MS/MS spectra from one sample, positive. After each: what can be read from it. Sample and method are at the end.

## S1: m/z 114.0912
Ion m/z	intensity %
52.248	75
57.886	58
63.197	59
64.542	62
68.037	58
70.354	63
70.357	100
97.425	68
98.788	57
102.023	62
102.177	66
Tentative composition C6H12NO+. This scan alone may not settle the call. Some main peaks are unassigned, so the spectrum may be mixed. The spectrum may be mixed. RT = 12.5 min Collision energy 30.

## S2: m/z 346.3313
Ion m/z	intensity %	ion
57.070	3	C4H9+
70.066	5	C4H8N+
71.086	3	C5H11+
81.070	2	C6H9+
88.076	6	C4H10NO+
124.076	4
125.084	2
132.102	12	C6H14NO2+
149.023	3
150.112	13	C6H16NO3+
180.102	10
181.105	2
193.049	3
302.302	3
303.169	3
325.130	8
326.130	4
346.332	100	precursor
Tentative composition C20H44NO3+. (p = 0.88). RT = 12.5 min Collision energy 30.
Possible structures for C20H43NO3 [M+H]+ (probability): 2-[2-hydroxyethyl(2-tetradecoxyethyl)amino]ethanol, CCCCCCCCCCCCCCOCCN(CCO)CCO, p=4%; 2-[2-(2-hydroxyethoxy)ethyl-tetradecylamino]ethanol, CCCCCCCCCCCCCCN(CCO)CCOCCO, p=3%; 2-[2-hydroxyethyl(2-tetradecan-2-yloxyethyl)amino]ethanol, CCCCCCCCCCCCC(C)OCCN(CCO)CCO, p=3%; something else, p=90%

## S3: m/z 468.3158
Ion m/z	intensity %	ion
57.034	12	C3H5O+
59.050	24	C3H7O+
69.070	6	C5H9+
75.044	3
87.044	100	C4H7O2+
87.080	3
97.065	18	C6H9O+
99.080	2
101.060	6	C5H9O2+
115.075	76	C6H11O2+
133.086	2
163.096	2
173.117	4
191.127	2
203.128	8	C10H19O4+
221.138	2
468.317	23	precursor
C22H46NO9+; most likely C22H42O9 as [M+NH4]+. No structure assigned. (p = 0.73). RT = 12.6 min Collision energy 30.

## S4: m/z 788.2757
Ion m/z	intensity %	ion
59.050	17	C3H7O+
73.029	51	C3H5O2+
73.065	15	C4H9O+
87.044	38	C4H7O2+
89.060	100	C4H9O2+
110.036	28	C6H6O2+•
117.091	13	C6H13O2+
133.086	52	C6H13O3+
149.023	61	C8H5O3+
177.112	20	C8H17O4+
184.044	16
193.050	73	C10H9O4+
206.058	32	C11H10O4+•
237.076	36	C12H13O5+
302.079	19	C16H14O6+•
385.091	15	C20H17O8+
577.133	15
621.161	27
C38H46NO17+; most likely C38H42O17 as [M+NH4]+. No structure assigned. (p = 0.75). RT = 12.5 min Collision energy 30.

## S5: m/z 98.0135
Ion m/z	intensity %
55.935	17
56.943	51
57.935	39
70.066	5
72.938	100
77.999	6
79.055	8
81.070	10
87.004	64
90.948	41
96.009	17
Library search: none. No confident formula. The spectrum may be mixed. RT = 12.5 min Collision energy 30.

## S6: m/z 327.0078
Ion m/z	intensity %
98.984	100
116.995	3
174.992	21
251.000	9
Tentative composition C9H19Cl3O4P+. (p = 0.80). RT = 12.5 min Collision energy 30.
Possible structures for C9H18Cl3O4P [M+H]+ (probability): Tris(2-chloropropyl) phosphate, CC(Cl)COP(=O)(OCC(C)Cl)OCC(C)Cl, p=19%; Tris(1-chloro-2-propyl)phosphate, CC(CCl)OP(=O)(OC(C)CCl)OC(C)CCl, p=17%; bis(1-chloropropan-2-yl) 2-chloropropyl phosphate, CC(Cl)COP(=O)(OC(C)CCl)OC(C)CCl, p=6%; 1-chloropropan-2-yl bis(2-chloropropyl) phosphate, CC(Cl)COP(=O)(OCC(C)Cl)OC(C)CCl, p=4%; Tris(3-chloropropyl) phosphate, O=P(OCCCCl)(OCCCCl)OCCCCl, p=4%; something else, p=50%

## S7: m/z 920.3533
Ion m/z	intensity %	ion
73.029	20	C3H5O2+
87.044	25	C4H7O2+
89.060	90	C4H9O2+
133.086	46	C6H13O3+
149.023	100	C8H5O3+
177.112	17	C8H17O4+
193.050	100	C10H9O4+
237.076	47	C12H13O5+
281.102	19	C14H17O6+
385.092	22	C20H17O8+
429.118	17	C22H21O9+
577.134	40
621.160	85
622.163	19
665.186	21
709.212	13
885.315	12	C44H53O19+ loss of H2O + NH3
903.329	16	C44H55O20+ loss of NH3
Tentative composition C44H58NO20+. (p = 0.68). RT = 12.5 min Collision energy 30.

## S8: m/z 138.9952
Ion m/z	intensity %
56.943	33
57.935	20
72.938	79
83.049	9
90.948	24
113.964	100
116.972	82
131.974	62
Reads as inorganic or metal-containing ion. (p = 0.80). RT = 12.5 min Collision energy 30.

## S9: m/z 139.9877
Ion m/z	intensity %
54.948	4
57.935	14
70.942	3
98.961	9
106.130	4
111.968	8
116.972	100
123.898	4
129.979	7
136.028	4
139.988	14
Reads as inorganic or metal-containing ion. (p = 0.80). RT = 12.5 min Collision energy 30.

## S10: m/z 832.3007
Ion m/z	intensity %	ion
73.029	36	C3H5O2+
87.044	29	C4H7O2+
89.060	84	C4H9O2+
110.036	17	C6H6O2+•
133.086	44	C6H13O3+
149.023	84	C8H5O3+
177.112	16	C8H17O4+
193.049	100	C10H9O4+
206.058	20	C11H10O4+•
237.076	51	C12H13O5+
281.102	17	C14H17O6+
302.079	16	C16H14O6+•
385.092	22	C20H17O8+
429.118	21	C22H21O9+
577.134	34
621.160	93
622.164	18
797.265	23	C40H45O17+ loss of H2O + NH3
Tentative composition C40H50NO18+. (p = 0.68). RT = 12.4 min Collision energy 30.
Possible structures for C40H46O18 [M+NH4]+ (probability): O=C(OCCOCCO)c1ccc(C(=O)OCCOCCOC(=O)c2ccc(C(=O)OCCOCCOC(=O)c3ccc(C(=O)OCCOCCO)cc3)cc2)cc1, p=14%; O=C(OCCOCCOCCO)c1ccc(C(=O)OCCOC(=O)c2ccc(C(=O)OCCOC(=O)c3ccc(C(=O)OCCOCCOCCO)cc3)cc2)cc1 (in silico), p=3%; something else, p=83%

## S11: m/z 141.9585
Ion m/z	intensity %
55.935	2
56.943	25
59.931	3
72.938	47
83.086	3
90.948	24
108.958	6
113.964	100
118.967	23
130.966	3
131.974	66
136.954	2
Reads as inorganic or metal-containing ion. (p = 0.80). RT = 12.6 min Collision energy 30.

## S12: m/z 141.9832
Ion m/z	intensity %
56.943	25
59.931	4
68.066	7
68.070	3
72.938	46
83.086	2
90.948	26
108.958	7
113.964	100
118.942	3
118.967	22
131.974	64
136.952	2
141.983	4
Reads as inorganic or metal-containing ion. (p = 0.80) The spectrum may be mixed. RT = 12.6 min Collision energy 30.

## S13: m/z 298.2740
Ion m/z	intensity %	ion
67.055	11	C5H7+
69.070	7	C5H9+
79.054	5	C6H7+
81.070	11	C6H9+
83.086	6	C6H11+
93.070	4	C7H9+
95.085	10	C7H11+
109.102	4	C8H13+
126.092	6	C7H12NO+
166.086	12
167.090	5
180.101	8
181.105	6
235.131	4
250.253	8	C17H32N+ loss of CH4O2
280.263	100	C18H34NO+ loss of H2O
281.266	8
298.275	4	precursor
C18H36NO2+; most likely C18H35NO2 as [M+H]+. No structure assigned. (p = 0.92). RT = 12.5 min Collision energy 30.

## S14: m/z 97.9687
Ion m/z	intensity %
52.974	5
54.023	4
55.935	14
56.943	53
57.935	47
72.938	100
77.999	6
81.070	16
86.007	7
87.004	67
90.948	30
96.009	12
Reads as inorganic or metal-containing ion. (p = 0.80) The spectrum may be mixed. RT = 12.6 min Collision energy 30.

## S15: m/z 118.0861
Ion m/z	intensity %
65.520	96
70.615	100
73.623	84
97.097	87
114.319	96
Tentative composition C5H12NO2+. This scan alone may not settle the call. Some main peaks are unassigned, so the spectrum may be mixed. RT = 12.6 min Collision energy 30.

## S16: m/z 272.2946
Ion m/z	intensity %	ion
57.070	6	C4H9+
60.045	6	C2H6NO+
67.055	3	C5H7+
68.007	7
69.070	3	C5H9+
71.086	5	C5H11+
81.070	2	C6H9+
83.086	2	C6H11+
85.101	3	C6H13+
86.097	3	C5H12N+
90.055	9
95.086	4	C7H11+
104.107	5	C5H14NO+
109.101	2	C8H13+
226.252	5	C15H32N+ loss of C2H6O
242.248	17	C15H32NO+ loss of C2H6
254.248	18
272.295	100	precursor
Tentative composition C17H38NO+. (p = 0.75) The spectrum may be mixed. RT = 12.5 min Collision energy 30.

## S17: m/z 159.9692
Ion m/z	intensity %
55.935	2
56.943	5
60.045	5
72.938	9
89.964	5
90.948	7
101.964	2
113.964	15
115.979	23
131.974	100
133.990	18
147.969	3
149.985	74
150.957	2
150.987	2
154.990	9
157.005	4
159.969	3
Reads as inorganic or metal-containing ion. (p = 0.80). RT = 12.5 min Collision energy 30.

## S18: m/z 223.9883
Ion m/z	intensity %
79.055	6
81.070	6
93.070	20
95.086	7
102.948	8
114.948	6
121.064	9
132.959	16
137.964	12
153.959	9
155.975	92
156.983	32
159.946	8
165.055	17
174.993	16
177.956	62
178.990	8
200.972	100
Reads as inorganic or metal-containing ion. (p = 0.80). RT = 12.6 min Collision energy 30.

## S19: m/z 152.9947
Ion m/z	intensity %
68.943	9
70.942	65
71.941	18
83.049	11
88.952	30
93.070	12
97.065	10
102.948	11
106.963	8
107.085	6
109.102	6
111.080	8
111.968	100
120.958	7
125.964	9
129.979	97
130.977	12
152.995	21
Reads as inorganic or metal-containing ion. (p = 0.80). RT = 12.6 min Collision energy 30.

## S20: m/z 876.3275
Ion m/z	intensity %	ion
73.029	24	C3H5O2+
87.044	24	C4H7O2+
89.060	81	C4H9O2+
110.036	13	C6H6O2+•
133.086	46	C6H13O3+
149.023	81	C8H5O3+
177.112	16	C8H17O4+
193.050	89	C10H9O4+
206.057	14	C11H10O4+•
237.076	46	C12H13O5+
281.102	17	C14H17O6+
385.092	21	C20H17O8+
429.118	21	C22H21O9+
577.134	36
621.160	100
622.163	19
665.188	19
841.291	22	C42H49O18+ loss of H2O + NH3
C42H54NO19+; most likely C42H50O19 as [M+NH4]+. No structure assigned. (p = 0.79). RT = 12.5 min Collision energy 30.
Possible structures for C42H50O19 [M+NH4]+ (probability): O=C(OCCOCCO)c1ccc(C(=O)OCCOCCOC(=O)c2ccc(C(=O)OCCOCCOC(=O)c3ccc(C(=O)OCCOCCOCCO)cc3)cc2)cc1 (in silico), p=17%; something else, p=83%

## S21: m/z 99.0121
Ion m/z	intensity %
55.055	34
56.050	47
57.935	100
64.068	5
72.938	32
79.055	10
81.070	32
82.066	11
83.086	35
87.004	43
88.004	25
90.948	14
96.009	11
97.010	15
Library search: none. No confident formula. The spectrum may be mixed. RT = 12.6 min Collision energy 30.

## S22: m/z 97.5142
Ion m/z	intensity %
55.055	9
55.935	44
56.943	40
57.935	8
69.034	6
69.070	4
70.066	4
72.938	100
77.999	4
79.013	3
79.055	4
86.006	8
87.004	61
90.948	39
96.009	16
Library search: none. No confident formula. The spectrum may be mixed. RT = 12.6 min Collision energy 30.

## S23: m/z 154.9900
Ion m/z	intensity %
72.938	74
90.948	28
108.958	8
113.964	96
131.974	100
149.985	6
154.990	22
Reads as inorganic or metal-containing ion. (p = 0.80). RT = 12.5 min Collision energy 30.

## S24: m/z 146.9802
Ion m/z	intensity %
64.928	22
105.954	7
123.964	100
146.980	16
Probably not a sample metabolite as such: magnesium adduct ion, MgC2H4N2O2Cl+. (p = 0.69). RT = 12.5 min Collision energy 30.

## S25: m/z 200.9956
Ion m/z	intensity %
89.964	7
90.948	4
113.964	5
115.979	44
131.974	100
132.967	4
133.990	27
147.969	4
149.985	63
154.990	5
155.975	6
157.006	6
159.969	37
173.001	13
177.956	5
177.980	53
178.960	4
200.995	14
Reads as inorganic or metal-containing ion. (p = 0.80). RT = 12.5 min Collision energy 30.

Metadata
MS platform: Thermo Scientific Q Exactive Plus
